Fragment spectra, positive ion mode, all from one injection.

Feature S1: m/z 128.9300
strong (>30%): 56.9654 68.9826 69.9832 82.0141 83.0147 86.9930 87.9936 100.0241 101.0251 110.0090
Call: Unassigned. RT = 72 s

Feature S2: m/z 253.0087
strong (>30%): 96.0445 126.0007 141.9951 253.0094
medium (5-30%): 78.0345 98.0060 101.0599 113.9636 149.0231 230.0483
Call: [M+H]+ of C10H8N2O2S2; probably Dipyrithione, [O-][n+]1ccccc1SSc1cccc[n+]1[O-] or a near isomer. RT = 410 s.
Annotated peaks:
  m/z 78.0345 C5H4N+
  m/z 96.0445 C5H6NO+
  m/z 98.0060 C4H4NS+
  m/z 113.9636 C3NO2S+
  m/z 126.0007 C5H4NOS+
  m/z 141.9951 C5H4NO2S+
  m/z 253.0094 precursor
Chance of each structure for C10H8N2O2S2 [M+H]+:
  0.44 Dipyrithione, [O-][n+]1ccccc1SSc1cccc[n+]1[O-]
  0.56 other

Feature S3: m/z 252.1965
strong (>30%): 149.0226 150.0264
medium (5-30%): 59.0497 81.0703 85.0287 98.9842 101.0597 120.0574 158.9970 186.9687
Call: Fragments with one fitting formula: 85.0287 C4H5O2+, 81.0703 C6H9+, 59.0497 C3H7O+. RT = 95 s

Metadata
Organisms in the study include: Bacteria, Fungi
MS platform: Q Exactive Plus
Material: building material coupon swab
Setting: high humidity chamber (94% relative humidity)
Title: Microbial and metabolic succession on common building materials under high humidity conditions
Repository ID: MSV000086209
